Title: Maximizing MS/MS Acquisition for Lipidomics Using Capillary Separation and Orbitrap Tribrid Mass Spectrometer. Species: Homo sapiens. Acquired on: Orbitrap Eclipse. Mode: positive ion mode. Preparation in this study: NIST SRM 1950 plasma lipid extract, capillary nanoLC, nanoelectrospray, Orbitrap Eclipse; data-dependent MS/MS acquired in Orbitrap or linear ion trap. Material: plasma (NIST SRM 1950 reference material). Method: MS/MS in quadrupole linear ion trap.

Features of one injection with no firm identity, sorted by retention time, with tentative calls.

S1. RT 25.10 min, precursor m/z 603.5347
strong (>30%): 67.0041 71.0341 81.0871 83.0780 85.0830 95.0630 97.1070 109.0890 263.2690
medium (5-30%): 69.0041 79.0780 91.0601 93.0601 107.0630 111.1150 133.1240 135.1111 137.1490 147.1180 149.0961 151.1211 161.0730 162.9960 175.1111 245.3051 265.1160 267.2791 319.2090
Tentative composition C39H71O4+.

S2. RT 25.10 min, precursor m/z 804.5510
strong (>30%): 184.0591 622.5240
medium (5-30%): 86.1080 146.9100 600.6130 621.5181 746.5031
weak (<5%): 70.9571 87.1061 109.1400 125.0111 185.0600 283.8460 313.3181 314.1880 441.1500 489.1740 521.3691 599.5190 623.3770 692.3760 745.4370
The ion is C44H80NNaO8P+. This scan alone may not settle the call.

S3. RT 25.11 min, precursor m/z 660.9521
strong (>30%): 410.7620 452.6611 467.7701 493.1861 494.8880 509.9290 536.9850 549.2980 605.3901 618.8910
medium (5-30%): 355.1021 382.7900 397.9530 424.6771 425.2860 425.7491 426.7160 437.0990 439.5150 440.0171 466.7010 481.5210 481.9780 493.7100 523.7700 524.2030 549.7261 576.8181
Reads as inorganic or metal-containing ion.

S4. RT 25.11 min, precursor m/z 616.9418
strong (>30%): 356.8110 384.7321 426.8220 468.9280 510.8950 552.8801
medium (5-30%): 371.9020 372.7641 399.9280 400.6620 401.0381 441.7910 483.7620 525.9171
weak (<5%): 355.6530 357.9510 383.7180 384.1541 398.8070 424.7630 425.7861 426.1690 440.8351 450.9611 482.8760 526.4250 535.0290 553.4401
Reads as inorganic or metal-containing ion.

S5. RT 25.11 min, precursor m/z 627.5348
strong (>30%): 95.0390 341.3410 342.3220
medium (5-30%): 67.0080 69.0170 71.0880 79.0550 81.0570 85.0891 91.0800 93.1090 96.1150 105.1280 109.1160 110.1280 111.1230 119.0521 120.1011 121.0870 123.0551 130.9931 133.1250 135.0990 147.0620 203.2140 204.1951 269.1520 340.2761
The ion is C41H71O4+. This scan alone may not settle the call. Much of the strong signal is not assigned to this ion.

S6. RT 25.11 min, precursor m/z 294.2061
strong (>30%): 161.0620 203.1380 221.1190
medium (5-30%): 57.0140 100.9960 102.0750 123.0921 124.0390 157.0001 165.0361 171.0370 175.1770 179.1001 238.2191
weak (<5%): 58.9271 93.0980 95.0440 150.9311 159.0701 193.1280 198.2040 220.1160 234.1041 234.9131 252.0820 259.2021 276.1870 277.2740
Tentative composition C17H28NO3+. Much of the strong signal is not assigned to this ion.

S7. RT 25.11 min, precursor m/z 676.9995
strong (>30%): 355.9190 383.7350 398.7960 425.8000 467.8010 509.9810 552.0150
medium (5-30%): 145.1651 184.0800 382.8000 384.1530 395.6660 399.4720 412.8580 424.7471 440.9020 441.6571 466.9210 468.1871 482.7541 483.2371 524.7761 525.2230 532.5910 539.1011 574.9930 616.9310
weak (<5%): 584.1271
Reads as inorganic or metal-containing ion.

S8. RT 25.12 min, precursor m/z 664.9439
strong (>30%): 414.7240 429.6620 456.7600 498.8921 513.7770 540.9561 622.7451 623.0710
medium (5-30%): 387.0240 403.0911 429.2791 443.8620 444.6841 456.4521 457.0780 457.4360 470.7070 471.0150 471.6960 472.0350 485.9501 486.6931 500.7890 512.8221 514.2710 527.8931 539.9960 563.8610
Reads as inorganic or metal-containing ion.

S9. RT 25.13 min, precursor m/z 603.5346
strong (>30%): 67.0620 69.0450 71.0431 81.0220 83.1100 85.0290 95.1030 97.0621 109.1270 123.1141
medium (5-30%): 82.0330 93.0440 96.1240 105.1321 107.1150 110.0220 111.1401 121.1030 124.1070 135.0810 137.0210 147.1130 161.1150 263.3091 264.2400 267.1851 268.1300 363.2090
Tentative composition C39H71O4+. Much of the strong signal is not assigned to this ion.

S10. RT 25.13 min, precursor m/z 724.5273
strong (>30%): 183.9810 335.3070 337.1931 [C26H25+] 583.4951 [C38H65NO3+•]
medium (5-30%): 66.9560 68.9690 71.0041 79.0850 81.0130 83.1030 93.0340 [C6H5O+] 95.0880 97.1041 109.0600 111.0680 134.9841 [C3H4O4P+] 146.9580 185.2300 186.0501 292.2880 388.2600 [C20H39NO4P+] 390.3560 [C22H48NO4+] 541.4500 578.3500 598.3970 600.4041 612.6090 665.3640
Tentative composition C41H75NO7P+. Likely class: Glycerophospholipids.

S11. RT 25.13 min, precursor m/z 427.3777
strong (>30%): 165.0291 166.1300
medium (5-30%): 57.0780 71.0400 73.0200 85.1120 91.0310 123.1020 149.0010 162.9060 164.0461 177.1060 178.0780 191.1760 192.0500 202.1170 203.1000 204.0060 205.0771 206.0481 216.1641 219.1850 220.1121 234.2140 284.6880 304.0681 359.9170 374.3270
The ion is C26H51O4+. This scan alone may not settle the call. Much of the strong signal is not assigned to this ion.

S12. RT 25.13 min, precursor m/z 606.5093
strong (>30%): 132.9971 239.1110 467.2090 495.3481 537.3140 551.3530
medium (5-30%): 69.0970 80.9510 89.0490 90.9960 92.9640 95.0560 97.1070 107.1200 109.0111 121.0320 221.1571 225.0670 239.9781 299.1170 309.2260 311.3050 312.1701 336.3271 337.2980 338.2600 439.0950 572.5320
Tentative composition C37H68NO5+. This scan alone may not settle the call. Much of the strong signal is not assigned to this ion.

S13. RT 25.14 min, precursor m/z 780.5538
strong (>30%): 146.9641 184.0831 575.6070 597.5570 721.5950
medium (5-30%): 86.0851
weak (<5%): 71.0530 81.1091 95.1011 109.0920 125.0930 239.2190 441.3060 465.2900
Tentative composition C44H79NO8P+. This scan alone may not settle the call.

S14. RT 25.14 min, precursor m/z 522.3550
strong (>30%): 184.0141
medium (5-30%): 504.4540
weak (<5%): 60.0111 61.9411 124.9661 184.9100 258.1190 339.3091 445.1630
The ion is C26H53NO7P+. This scan alone may not settle the call.

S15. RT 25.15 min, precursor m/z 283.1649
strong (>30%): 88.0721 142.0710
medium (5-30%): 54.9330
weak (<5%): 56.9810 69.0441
Tentative composition C14H23N2O4+. This scan alone may not settle the call. Much of the strong signal is not assigned to this ion.

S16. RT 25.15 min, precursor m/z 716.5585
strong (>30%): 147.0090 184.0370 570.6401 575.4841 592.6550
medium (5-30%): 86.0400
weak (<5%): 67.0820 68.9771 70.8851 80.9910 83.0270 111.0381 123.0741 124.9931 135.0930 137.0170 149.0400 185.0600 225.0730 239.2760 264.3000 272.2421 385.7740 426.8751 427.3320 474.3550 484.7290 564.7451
Tentative composition C40H79NO7P+. This scan alone may not settle the call.

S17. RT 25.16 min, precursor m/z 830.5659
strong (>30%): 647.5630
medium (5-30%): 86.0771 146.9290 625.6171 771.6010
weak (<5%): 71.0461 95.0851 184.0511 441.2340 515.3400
Likely formula C46H82NO8P ([M+Na]+, ion C46H82NNaO8P+). Likely class: Glycerophospholipids. This scan alone may not settle the call.

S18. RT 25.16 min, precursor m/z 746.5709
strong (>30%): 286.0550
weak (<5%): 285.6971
Tentative composition C41H81NO8P+.

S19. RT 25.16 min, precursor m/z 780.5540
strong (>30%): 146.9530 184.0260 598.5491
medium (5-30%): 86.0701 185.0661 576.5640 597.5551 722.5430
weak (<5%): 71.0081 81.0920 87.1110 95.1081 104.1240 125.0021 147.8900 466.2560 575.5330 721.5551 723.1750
Tentative composition C44H79NO8P+. Much of the strong signal is not assigned to this ion.
